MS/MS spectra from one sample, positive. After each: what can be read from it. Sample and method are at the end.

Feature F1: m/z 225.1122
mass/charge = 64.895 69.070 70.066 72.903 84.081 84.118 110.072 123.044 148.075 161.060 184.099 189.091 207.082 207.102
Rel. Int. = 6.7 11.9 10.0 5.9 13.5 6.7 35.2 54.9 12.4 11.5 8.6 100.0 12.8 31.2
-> Mass differences fit H2O to 207.102, 2 H2O to 189.091. Low-mass fragments fit 123.044 C7H7O2+, 110.072 C5H8N3+, 84.081 C5H10N+, 69.070 C5H9+. Commonly read as 110.072 (histidine immonium), though other structures fit. Formula: undetermined. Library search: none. Retention 196 s.

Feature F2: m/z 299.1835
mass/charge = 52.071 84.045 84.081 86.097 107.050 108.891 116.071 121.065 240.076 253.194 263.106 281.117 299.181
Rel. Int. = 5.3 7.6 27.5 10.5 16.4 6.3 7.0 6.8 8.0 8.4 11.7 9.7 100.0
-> Low-mass fragments fit 86.097 C5H12N+, 84.081 C5H10N+, 84.045 C4H6NO+. Commonly read as 86.097 (leucine or isoleucine immonium), 84.081 (lysine or pipecolate immonium), 84.045 (glutamate or glutamine fragment), though other structures fit. Formula: undetermined. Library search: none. Retention 197 s.

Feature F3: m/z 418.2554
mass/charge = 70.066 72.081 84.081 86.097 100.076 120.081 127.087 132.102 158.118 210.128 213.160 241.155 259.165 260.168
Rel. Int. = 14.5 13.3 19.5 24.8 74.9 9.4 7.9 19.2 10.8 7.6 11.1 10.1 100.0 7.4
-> Best ion formula, uncertain: C22H37NNaO5+. This ion alone may not settle the call. Retention 198 s.
Annotated peaks: 210.128 C15H16N+; 158.118 C8H16NO2+; 132.102 C6H14NO2+; 120.081 C8H10N+; 100.076 C5H10NO+; 86.097 C5H12N+; 84.081 C5H10N+; 72.081 C4H10N+; 70.066 C4H8N+

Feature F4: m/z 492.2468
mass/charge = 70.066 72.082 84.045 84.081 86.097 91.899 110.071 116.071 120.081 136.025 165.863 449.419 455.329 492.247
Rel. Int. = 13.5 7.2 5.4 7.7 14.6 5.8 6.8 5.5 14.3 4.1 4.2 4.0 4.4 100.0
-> Low-mass fragments fit 120.081 C8H10N+, 116.071 C5H10NO2+, 110.071 C5H8N3+, 86.097 C5H12N+, 84.081 C5H10N+, 84.045 C4H6NO+, 70.066 C4H8N+. Commonly read as 120.081 (phenylalanine immonium), 110.071 (histidine immonium), 86.097 (leucine or isoleucine immonium), though other structures fit. Formula: undetermined. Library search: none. Retention 198 s.

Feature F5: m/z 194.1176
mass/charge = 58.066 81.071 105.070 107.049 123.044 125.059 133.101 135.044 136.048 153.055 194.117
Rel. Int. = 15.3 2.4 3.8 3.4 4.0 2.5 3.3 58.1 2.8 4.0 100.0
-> Tentatively (4-carboxyphenyl)methyl-trimethylazanium, C[N+](C)(C)Cc1ccc(C(=O)O)cc1 (C11H16NO2, [M]+). Retention 199 s.
Possible structures for C11H16NO2 [M]+ (probability): (4-carboxyphenyl)methyl-trimethylazanium, C[N+](C)(C)Cc1ccc(C(=O)O)cc1, p=55%; (3-carboxyphenyl)methyl-trimethylazanium, C[N+](C)(C)Cc1cccc(C(=O)O)c1, p=6%; none of these, p=39%
Annotated peaks: 194.117 C11H16NO2+ (precursor); 135.044 C8H7O2+; 133.101 C10H13+; 125.059 C7H9O2+; 123.044 C7H7O2+; 107.049 C7H7O+; 105.070 C8H9+; 81.071 C6H9+; 58.066 C3H8N+

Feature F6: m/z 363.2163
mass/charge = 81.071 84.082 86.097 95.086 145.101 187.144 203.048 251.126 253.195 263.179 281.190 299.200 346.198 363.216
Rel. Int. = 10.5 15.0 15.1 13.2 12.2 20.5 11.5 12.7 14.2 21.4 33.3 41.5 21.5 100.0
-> Low-mass fragments fit 145.101 C11H13+, 95.086 C7H11+, 86.097 C5H12N+, 84.082 C5H10N+, 81.071 C6H9+. Commonly read as 86.097 (leucine or isoleucine immonium), 84.082 (lysine or pipecolate immonium), though other structures fit. Formula: undetermined. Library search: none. Retention 199 s.

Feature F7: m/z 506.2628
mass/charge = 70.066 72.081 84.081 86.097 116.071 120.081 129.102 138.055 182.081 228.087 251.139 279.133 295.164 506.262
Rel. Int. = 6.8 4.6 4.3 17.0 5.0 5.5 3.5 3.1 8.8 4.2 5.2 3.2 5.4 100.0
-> C27H37N3NaO5+; most likely C27H37N3O5 as [M+Na]+. No structure assigned. This ion alone may not settle the call. Retention 201 s.
Annotated peaks: 506.262 C27H37N3NaO5+ (precursor); 295.164 C13H24N2NaO4+; 279.133 C12H20N2NaO4+; 251.139 C13H19N2O3+; 228.087 C10H14NO5+; 182.081 C9H12NO3+; 138.055 C7H8NO2+; 129.102 C6H13N2O+; 120.081 C8H10N+; 116.071 C5H10NO2+; 86.097 C5H12N+; 84.081 C5H10N+; 72.081 C4H10N+; 70.066 C4H8N+

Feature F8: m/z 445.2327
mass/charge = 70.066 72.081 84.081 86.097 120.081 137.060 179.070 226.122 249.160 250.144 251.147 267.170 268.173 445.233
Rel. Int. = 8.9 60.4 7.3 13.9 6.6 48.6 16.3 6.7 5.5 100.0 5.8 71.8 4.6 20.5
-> Tentatively JBIR-94, COc1cc(CCC(=O)NCCCCNC(=O)CCc2ccc(O)c(OC)c2)ccc1O (C24H32N2O6, [M+H]+). Likely class: Phenols. Retention 203 s.
Possible structures for C24H32N2O6 [M+H]+ (probability): JBIR-94, COc1cc(CCC(=O)NCCCCNC(=O)CCc2ccc(O)c(OC)c2)ccc1O, p=68%; none of these, p=32%
Annotated peaks: 445.233 C24H33N2O6+ (precursor); 267.170 C14H23N2O3+; 250.144 C14H20NO3+; 249.160 C14H21N2O2+; 226.122 C15H16NO+; 179.070 C10H11O3+; 137.060 C8H9O2+; 120.081 C8H10N+; 86.097 C5H12N+; 84.081 C5H10N+; 72.081 C4H10N+; 70.066 C4H8N+

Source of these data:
Species: Rattus norvegicus
Mass spectrometer: Q Exactive
Method: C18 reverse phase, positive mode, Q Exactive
Extract: methanol-water methanol-water (1:1)
Material: feces
Treatment: control diet
Latitude and longitude as deposited: 42.06 N, 87.67 W
Time: time point 1
Strain: Sprague Dawley
Title: ONR Primary - Stool and Plasma
Keywords: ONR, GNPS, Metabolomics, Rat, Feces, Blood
